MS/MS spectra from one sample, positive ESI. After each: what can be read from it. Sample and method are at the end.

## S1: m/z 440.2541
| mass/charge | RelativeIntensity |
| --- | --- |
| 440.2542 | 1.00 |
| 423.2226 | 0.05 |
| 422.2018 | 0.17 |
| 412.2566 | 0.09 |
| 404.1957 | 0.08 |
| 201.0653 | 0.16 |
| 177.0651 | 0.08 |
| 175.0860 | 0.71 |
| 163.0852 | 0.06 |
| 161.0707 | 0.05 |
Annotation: Tentative composition C25H34N3O4+. This spectrum alone may not be enough to confirm it. Confidence 0.57. RT 2922 s.
Annotated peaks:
- 440.2542 = C25H34N3O4+ (precursor)
- 412.2566 = C24H34N3O3+
- 201.0653 = C11H9N2O2+
- 177.0651 = C9H9N2O2+
- 175.0860 = C10H11N2O+
- 163.0852 = C9H11N2O+
- 161.0707 = C9H9N2O+

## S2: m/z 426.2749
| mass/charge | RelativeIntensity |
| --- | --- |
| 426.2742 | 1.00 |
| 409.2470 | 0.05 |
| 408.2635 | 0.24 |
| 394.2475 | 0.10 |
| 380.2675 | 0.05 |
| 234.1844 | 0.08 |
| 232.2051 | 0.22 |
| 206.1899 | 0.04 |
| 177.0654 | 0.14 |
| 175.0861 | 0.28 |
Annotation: Precursor loses NH3 to 409.2470, H2O to 408.2635, CH4O to 394.2475, CH2O2 to 380.2675. Formula candidates: C25H36N3O3+ (score 0.87, explains 98%); C23H37N3NaO3+ (score 0.12, explains 95%). Top candidate: [M+H]+ of C25H35N3O3. Assuming C25H36N3O3+: fragment formulas: 409.2470 C25H33N2O3+, 408.2635 C25H34N3O2+, 394.2475 C24H32N3O2+, 380.2675 C24H34N3O+, 234.1844 C15H24NO+, 232.2051 C16H26N+, 206.1899 C14H24N+, 177.0654 C9H9N2O2+, 175.0861 C10H11N2O+. RT 2921 s.

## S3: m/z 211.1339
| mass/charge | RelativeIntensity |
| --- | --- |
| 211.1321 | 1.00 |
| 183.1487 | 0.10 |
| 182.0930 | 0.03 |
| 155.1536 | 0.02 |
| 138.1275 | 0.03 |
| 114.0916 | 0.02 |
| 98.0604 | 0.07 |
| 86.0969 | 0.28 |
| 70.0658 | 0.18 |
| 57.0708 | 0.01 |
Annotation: Fragments with one fitting formula: 86.0969 C5H12N+. Possible markers: 86.0969 (leucine or isoleucine immonium). RT 2921 s.

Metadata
Organism or sample type: Streptomyces coelicolor
MS platform: Diones UltiMate 3000
Preparation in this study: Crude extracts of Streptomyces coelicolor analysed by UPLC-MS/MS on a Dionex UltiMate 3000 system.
Dataset: Streptomyces data August 2019
Keywords: Streptomyces
